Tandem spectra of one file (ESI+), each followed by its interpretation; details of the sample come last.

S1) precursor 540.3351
504.3139[10000] C29H46NO4S+ loss of 2 H2O
379.2993[6152] C27H39O+ loss of C2H11NO5S
441.3336[5742]
201.1636[4070] C15H21+
442.3371[3601]
159.1168[2445] C12H15+
351.3043[2302] C26H39+ loss of C3H11NO6S
175.1481[2219] C13H19+
161.1324[2200] C12H17+
95.0854[1978] C7H11+
147.1168[1877] C11H15+
81.0700[1710] C6H9+
149.1324[1666] C11H17+
135.1167[1649] C10H15+
215.1794[1628] C16H23+
121.1011[1626] C9H13+
173.1325[1586] C13H17+
505.3168[1580]
109.1011[1531] C8H13+
107.0854[1461] C8H11+
126.0219[1447] C2H8NO3S+
255.2104[1354] C19H27+
145.1012[1279] C11H13+
189.1637[1210] C14H21+
187.1480[1185] C14H19+
253.1950[1158] C19H25+
133.1009[1137] C10H13+
323.2730[1105] C24H35+
459.3434[1082]
119.0855[1078] C9H11+
213.1637[1058] C16H21+
354.1732[987] C18H28NO4S+ loss of C11H22O2
361.2892[964] C27H37+ loss of C2H13NO6S
423.3232[960]
163.1482[929] C12H19+
269.2255[905] C20H29+
Identity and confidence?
Ion formula probably C29H50NO6S+. This scan alone may not settle the call. Retention time: 3.6 min.

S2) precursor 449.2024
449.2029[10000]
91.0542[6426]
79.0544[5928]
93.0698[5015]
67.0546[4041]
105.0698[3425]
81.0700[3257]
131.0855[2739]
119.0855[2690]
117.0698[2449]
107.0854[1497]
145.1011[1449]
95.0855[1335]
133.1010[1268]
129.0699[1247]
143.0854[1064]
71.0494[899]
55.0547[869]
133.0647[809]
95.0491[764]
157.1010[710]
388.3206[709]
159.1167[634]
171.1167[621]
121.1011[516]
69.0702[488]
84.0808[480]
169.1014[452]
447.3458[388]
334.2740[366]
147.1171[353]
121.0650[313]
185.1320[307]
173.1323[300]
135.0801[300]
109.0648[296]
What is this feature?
Low-mass fragments fit 171.1167 C13H15+, 169.1014 C13H13+, 159.1167 C12H15+, 157.1010 C12H13+, 147.1171 C11H15+, 145.1011 C11H13+, 143.0854 C11H11+, 133.1010 C10H13+, 131.0855 C10H11+, 129.0699 C10H9+, 121.1011 C9H13+, 119.0855 C9H11+, 117.0698 C9H9+, 107.0854 C8H11+, 105.0698 C8H9+, 95.0855 C7H11+, 95.0491 C6H7O+, 93.0698 C7H9+, 91.0542 C7H7+, 84.0808 C5H10N+, 81.0700 C6H9+, 79.0544 C6H7+, 71.0494 C4H7O+, 69.0702 C5H9+, 67.0546 C5H7+, 55.0547 C4H7+. Commonly read as 91.0542 (benzyl or tropylium), though other structures fit. Candidate ion formulas, none certain: C20H33O11+ (score 0.44, explains 100%). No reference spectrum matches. Retention time: 3.6 min.

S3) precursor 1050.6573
383.3307[10000] C27H43O+
365.3199[4692] C27H41+
436.3782[4475] C27H50NO3+
401.3413[3347] C27H45O2+
481.2975[1062]
384.3340[893]
109.1011[649] C8H13+
462.2655[589]
255.2116[552] C19H27+
366.3233[516]
437.3795[510]
454.3908[476] C27H52NO4+
463.2869[474] C27H43O4S+
147.1164[471] C11H15+
257.2266[442] C19H29+
215.1805[435]
163.1480[428] C12H19+
86.0965[421] C5H12N+
271.2417[410] C20H31+
201.1634[409] C15H21+
81.0701[395]
253.1949[364]
271.2060[359]
281.2247[356]
127.1117[352]
213.1639[350]
95.0854[347]
133.1010[336]
145.1011[323]
161.1328[313]
283.2412[298]
149.1326[296]
121.1009[296]
402.3451[296]
135.1169[294]
159.1169[288]
Identity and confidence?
C54H100NO14S2+; most likely C27H48O7S as [2M+NH4]+. No structure assigned. This ion alone may not settle the call. Retention time: 3.6 min.

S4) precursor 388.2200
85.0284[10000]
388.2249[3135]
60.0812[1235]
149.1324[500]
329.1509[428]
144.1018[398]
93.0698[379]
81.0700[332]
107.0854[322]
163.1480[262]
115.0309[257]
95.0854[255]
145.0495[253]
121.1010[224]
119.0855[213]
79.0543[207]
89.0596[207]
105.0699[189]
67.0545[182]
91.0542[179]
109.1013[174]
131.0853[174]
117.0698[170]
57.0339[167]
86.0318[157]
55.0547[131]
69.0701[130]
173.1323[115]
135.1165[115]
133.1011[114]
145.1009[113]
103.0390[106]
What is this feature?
Low-mass fragments fit 85.0284 C4H5O2+, 60.0812 C3H10N+. Commonly read as 85.0284 (the acylcarnitine marker), though other structures fit. Formula: undetermined. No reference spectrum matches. Retention time: 3.6 min.

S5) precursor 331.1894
187.1480[10000] C14H19+ loss of C6H8O4
101.0596[9839] C5H9O2+
129.0545[7725] C6H9O3+
131.0854[5986] C10H11+
117.0697[5039] C9H9+
145.1011[4321] C11H13+ loss of C9H14O4
299.1997[3955]
129.0694[3586] C10H9+
91.0541[3350] C7H7+
81.0699[3328] C6H9+
281.1894[3328]
331.1875[3230] C20H27O4+ (precursor)
93.0698[2834] C7H9+
105.0698[2695] C8H9+
119.0854[2549] C9H11+
143.0856[2502] C11H11+ loss of C9H16O4
171.1168[2393] C13H15+ loss of C7H12O4
263.1790[2225]
313.2147[2198]
133.1011[2186] C10H13+ loss of C10H14O4
95.0854[2169] C7H11+
159.1168[2136] C12H15+ loss of C8H12O4
97.0647[2117] C6H9O+
157.1009[2103] C12H13+ loss of C8H14O4
185.1323[2003] C14H17+ loss of C6H10O4
67.0545[1874] C5H7+
107.0854[1854] C8H11+
183.1167[1829] C14H15+ loss of C6H12O4
169.1010[1827] C13H13+ loss of C7H14O4
79.0543[1675] C6H7+
59.0496[1516] C3H7O+
113.0596[1490] C6H9O2+
197.1324[1470] C15H17+ loss of C5H10O4
173.1324[1462] C13H17+ loss of C7H10O4
111.0440[1428] C6H7O2+
71.0494[1410] C4H7O+
Which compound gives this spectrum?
Ion formula C20H27O4+; adduct and structure open. This scan alone may not settle the call. Retention time: 3.7 min.

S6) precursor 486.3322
442.3426[10000] C27H44N3O2+ loss of CO2
486.3320[1801] C28H44N3O4+ (precursor)
202.1338[1353] C12H16N3+
443.3458[1211]
95.0603[679] C5H7N2+
258.1961[551] C16H24N3+
468.3234[520] C28H42N3O3+ loss of H2O
348.2892[500] C22H38NO2+ loss of C6H6N2O2
360.2897[486] C23H38NO2+ loss of C5H6N2O2
178.1589[439] C12H20N+
260.2119[359]
292.2267[329]
372.2651[317]
259.2035[277]
203.1413[274]
440.3296[272]
176.1435[265]
108.0806[258]
272.2119[214]
290.2112[203]
122.0965[188]
374.2800[183]
228.1495[177]
164.1433[171]
190.1341[166]
424.3315[142]
109.0891[137]
373.2683[137]
189.1259[131]
165.1508[125]
278.2097[107]
188.1187[105]
73.0287[101]
Which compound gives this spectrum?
Ion formula probably C28H44N3O4+. Retention time: 3.7 min.

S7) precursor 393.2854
376.2596[10000] C21H34N3O3+ loss of NH3
85.0285[1700] C4H5O2+
377.2625[1188]
302.1853[541]
293.1848[398]
93.0699[310]
131.0855[302]
105.0699[297]
81.0699[288]
91.0542[276]
79.0544[271]
119.0855[231]
95.0854[222]
67.0545[221]
292.2014[212]
57.0704[208]
209.1288[199]
117.0698[197]
107.0855[197]
107.0490[193]
60.0811[173]
121.1011[154]
129.0698[153]
81.0336[150]
145.1009[150]
133.1011[149]
86.0317[147]
143.0855[143]
157.1015[138]
109.1012[134]
69.0701[131]
95.0490[122]
121.0648[119]
149.0963[111]
147.0806[105]
358.2492[102]
What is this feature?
[M+NH4]+ of C21H33N3O3; best candidate, uncertain: CC(C)(C)C(=O)Nc1cc(NC(=O)C(C)(C)C)cc(NC(=O)C(C)(C)C)c1. Retention time: 3.7 min.
Possible structures for C21H33N3O3 [M+NH4]+ (probability): CC(C)(C)C(=O)Nc1cc(NC(=O)C(C)(C)C)cc(NC(=O)C(C)(C)C)c1 (53%) | other (47%)

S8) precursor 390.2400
85.0284[10000] C4H5O2+
390.2404[4355] C24H33NNaO2+ (precursor)
60.0812[1149] C3H10N+
331.1666[531] C21H24NaO2+ loss of C3H9N
95.0854[522] C7H11+
109.1011[448] C8H13+
144.1018[390]
165.1638[385]
81.0699[302]
86.0317[186]
69.0701[184]
83.0856[154]
151.1480[153]
175.1481[142]
149.0231[142]
373.2063[137]
67.0545[122]
57.0339[106]
What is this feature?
Ion formula probably C24H33NNaO2+. This ion alone may not settle the call. Retention time: 3.7 min.

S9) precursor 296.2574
278.2472[10000] C18H32NO+ loss of H2O
67.0545[4478] C5H7+
81.0700[3291] C6H9+
95.0855[2898] C7H11+
121.1011[2507] C9H13+ loss of C9H21NO2
86.0601[2229] C4H8NO+
107.0854[2072] C8H11+ loss of C10H23NO2
82.0652[2024] C5H8N+
109.1012[1881] C8H13+ loss of C10H21NO2
79.0544[1730] C6H7+
93.0699[1575] C7H9+
80.0496[1525] C5H6N+
123.1167[1313] C9H15+ loss of C9H19NO2
135.1167[1001] C10H15+ loss of C8H19NO2
133.0647[981] C9H9O+ loss of C9H25NO
69.0702[973] C5H9+
56.0499[959] C3H6N+
112.0756[936] C6H10NO+ loss of C12H24O
83.0856[925] C6H11+
91.0541[858] C7H7+
248.2370[821] C17H30N+ loss of CH4O2
260.2366[809] C18H30N+ loss of 2 H2O
131.0855[809] C10H11+ loss of C8H23NO2
279.2515[759]
55.0547[750] C4H7+
119.0854[662] C9H11+ loss of C9H23NO2
94.0650[659] C6H8N+
145.1013[640] C11H13+ loss of C7H21NO2
133.1011[632] C10H13+ loss of C8H21NO2
105.0699[571] C8H9+ loss of C10H25NO2
110.0601[555] C6H8NO+ loss of C12H26O
60.0448[552] C2H6NO+
117.0698[498] C9H9+ loss of C9H25NO2
57.0703[477] C4H9+
134.0962[446] C9H12N+ loss of C9H22O2
159.1169[430] C12H15+ loss of C6H19NO2
Best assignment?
A weak lead: SPB 18:3;O2, C18H33NO2, [M+H]+. Retention time: 3.8 min.

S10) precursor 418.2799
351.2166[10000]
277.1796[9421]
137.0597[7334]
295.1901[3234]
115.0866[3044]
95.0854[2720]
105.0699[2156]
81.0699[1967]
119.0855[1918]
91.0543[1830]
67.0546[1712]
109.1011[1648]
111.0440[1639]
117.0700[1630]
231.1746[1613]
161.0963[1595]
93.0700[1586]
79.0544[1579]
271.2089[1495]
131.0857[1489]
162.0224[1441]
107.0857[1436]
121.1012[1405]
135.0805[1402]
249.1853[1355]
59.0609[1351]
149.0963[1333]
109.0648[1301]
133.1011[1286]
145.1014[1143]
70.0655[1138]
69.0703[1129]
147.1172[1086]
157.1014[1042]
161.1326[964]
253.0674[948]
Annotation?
Low-mass fragments fit 161.1326 C12H17+, 157.1014 C12H13+, 149.0963 C10H13O+, 147.1172 C11H15+, 145.1014 C11H13+, 135.0805 C9H11O+, 133.1011 C10H13+, 131.0857 C10H11+, 121.1012 C9H13+, 119.0855 C9H11+, 117.0700 C9H9+, 115.0866 C5H11N2O+, 111.0440 C6H7O2+, 109.1011 C8H13+, 109.0648 C7H9O+, 107.0857 C8H11+, 105.0699 C8H9+, 95.0854 C7H11+, 93.0700 C7H9+, 91.0543 C7H7+, 81.0699 C6H9+, 79.0544 C6H7+, 70.0655 C4H8N+, 69.0703 C5H9+, 67.0546 C5H7+, 59.0609 C2H7N2+. Commonly read as 91.0543 (benzyl or tropylium), though other structures fit. Formula: undetermined. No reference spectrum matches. Retention time: 3.8 min.

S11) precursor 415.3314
415.3319[10000] C26H43N2O2+ (precursor)
89.0597[373]
85.0285[271] C4H5O2+
119.0856[203] C9H11+
133.0861[176]
73.0286[103] C3H5O2+
95.0853[86] C7H11+
81.0700[83] C6H9+
397.2314[75]
69.0702[63] C5H9+
93.0698[62] C7H9+
79.0545[60] C6H7+
67.0545[59] C5H7+
91.0543[58] C7H7+
255.0542[58]
121.1009[57] C9H13+
105.0698[56] C8H9+
107.0854[56] C8H11+
109.1012[54] C8H13+
237.0439[51]
Best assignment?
Ion formula probably C26H43N2O2+. This scan alone may not settle the call. Retention time: 3.8 min.

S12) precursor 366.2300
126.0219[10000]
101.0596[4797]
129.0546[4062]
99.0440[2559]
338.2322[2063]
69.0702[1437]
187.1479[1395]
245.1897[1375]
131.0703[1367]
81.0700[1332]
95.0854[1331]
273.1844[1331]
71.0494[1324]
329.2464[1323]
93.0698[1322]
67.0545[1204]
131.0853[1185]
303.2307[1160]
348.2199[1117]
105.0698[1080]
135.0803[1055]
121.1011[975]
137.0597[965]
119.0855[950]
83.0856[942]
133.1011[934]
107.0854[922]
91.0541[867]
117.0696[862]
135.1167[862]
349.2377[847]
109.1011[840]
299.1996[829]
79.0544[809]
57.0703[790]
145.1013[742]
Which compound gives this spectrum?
Precursor loses H2O to 348.2199. Low-mass fragments fit 145.1013 C11H13+, 135.1167 C10H15+, 135.0803 C9H11O+, 133.1011 C10H13+, 131.0853 C10H11+, 131.0703 C6H11O3+, 129.0546 C6H9O3+, 121.1011 C9H13+, 119.0855 C9H11+, 117.0696 C9H9+, 109.1011 C8H13+, 107.0854 C8H11+, 105.0698 C8H9+, 101.0596 C5H9O2+, 99.0440 C5H7O2+, 95.0854 C7H11+, 93.0698 C7H9+, 91.0541 C7H7+, 83.0856 C6H11+, 81.0700 C6H9+, 79.0544 C6H7+, 71.0494 C4H7O+, 69.0702 C5H9+, 67.0545 C5H7+, 57.0703 C4H9+. Candidate ion formulas, none certain: C17H36NO5S+ (score 0.47, explains 78%). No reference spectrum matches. Retention time: 3.8 min.

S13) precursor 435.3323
435.3329[10000] C24H43N4O3+ (precursor)
119.0855[9492] C9H11+
120.0888[7002]
126.0219[3508]
158.0925[3162] C6H12N3O2+
135.0804[2927] C9H11O+
136.0837[2269]
70.0654[2236] C4H8N+
175.1190[2169] C6H15N4O2+
116.0705[1963] C5H10NO2+
121.0922[1825]
183.0433[1725] C12H7O2+
107.0854[1699] C8H11+
95.0855[1503] C7H11+
112.0869[1305] C5H10N3+
81.0700[1246] C6H9+
93.0698[1014] C7H9+
115.0866[952] C5H11N2O+
109.1010[895] C8H13+
67.0545[820] C5H7+
121.1011[794] C9H13+
137.0865[774]
69.0337[701] C4H5O+
108.0886[698]
282.2423[667] C17H32NO2+ loss of C7H11N3O
376.2836[659] C23H38NO3+ loss of CH5N3
69.0702[646] C5H9+
79.0543[620] C6H7+
91.0541[619] C7H7+
264.2325[619] C17H30NO+ loss of C7H13N3O2
131.0858[588] C10H11+
310.2379[514] C18H32NO3+ loss of C6H11N3
418.3062[509] C24H40N3O3+ loss of NH3
60.0560[503]
97.1012[496] C7H13+
85.0286[486] C4H5O2+
What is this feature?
A weak lead: FA 18:3 amide of arginine, C24H42N4O3, [M+H]+. Retention time: 3.8 min.

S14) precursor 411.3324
411.3322[10000] C22H43N4O3+ (precursor)
158.0924[3713] C6H12N3O2+
70.0653[2057] C4H8N+
175.1190[1980] C6H15N4O2+
116.0705[1716] C5H10NO2+
352.2841[1108] C21H38NO3+ loss of CH5N3
112.0868[1096] C5H10N3+
394.3062[1057] C22H40N3O3+ loss of NH3
115.0865[1006] C5H11N2O+
81.0700[735] C6H9+
119.0854[565] C9H11+
95.0855[544] C7H11+
93.0698[528] C7H9+
67.0545[516] C5H7+
131.0855[508] C10H11+
91.0541[471] C7H7+
79.0543[459] C6H7+
60.0560[445]
71.0494[444] C4H7O+
105.0698[437] C8H9+
121.1012[423] C9H13+
69.0701[409] C5H9+
126.0218[380]
107.0854[376] C8H11+
117.0694[367] C9H9+
145.1010[345] C11H13+
83.0856[337] C6H11+
109.1011[332] C8H13+
351.3007[320] C21H39N2O2+ loss of CH4N2O
114.1025[318] C5H12N3+
129.0699[316] C10H9+
130.0973[313] C5H12N3O+
135.1169[305] C10H15+
147.0800[303] C10H11O+
113.0707[284] C5H9N2O+
95.0490[264] C6H7O+
Identity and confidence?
A weak lead: FA 16:1 amide of arginine, C22H42N4O3, [M+H]+. Retention time: 3.9 min.

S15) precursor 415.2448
119.0855[10000] C9H11+
415.2454[4790] C25H35O5+ (precursor)
85.0284[1365] C4H5O2+
357.2787[1276]
89.0596[745]
95.0854[617] C7H11+
81.0700[597] C6H9+
133.0857[450]
135.0803[444] C9H11O+
120.0888[413]
107.0854[399]
91.0541[371]
93.0699[351]
105.0697[284]
109.1009[283]
67.0545[272]
79.0543[261]
133.1010[260]
135.1169[236]
131.0854[230]
60.0811[228]
149.1324[220]
117.0698[218]
161.1326[217]
147.1169[216]
145.1010[212]
133.0649[211]
83.0854[208]
69.0700[201]
396.2194[200]
358.2821[187]
121.1008[183]
123.1165[175]
143.0855[174]
145.0496[173]
157.1017[155]
What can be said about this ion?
Ion formula probably C25H35O5+. This scan alone may not settle the call. Retention time: 3.9 min.

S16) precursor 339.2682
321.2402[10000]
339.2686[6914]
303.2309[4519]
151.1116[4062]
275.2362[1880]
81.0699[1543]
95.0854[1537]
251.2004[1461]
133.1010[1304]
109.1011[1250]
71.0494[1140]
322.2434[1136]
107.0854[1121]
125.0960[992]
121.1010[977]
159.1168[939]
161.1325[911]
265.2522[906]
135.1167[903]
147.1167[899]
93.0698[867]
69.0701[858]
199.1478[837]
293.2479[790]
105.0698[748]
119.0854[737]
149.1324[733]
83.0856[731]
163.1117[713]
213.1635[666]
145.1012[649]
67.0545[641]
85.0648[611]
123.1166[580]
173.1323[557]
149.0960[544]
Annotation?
Ion formula C24H35O+; adduct and structure open. This scan alone may not settle the call. Retention time: 3.9 min.

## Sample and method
Source given for the study: environmental samples
Mass spectrometer: Q Exactive
Preparation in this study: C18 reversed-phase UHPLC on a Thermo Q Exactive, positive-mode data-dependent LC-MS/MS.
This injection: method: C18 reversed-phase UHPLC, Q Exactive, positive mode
Data set: EMP 500 Metabolomics
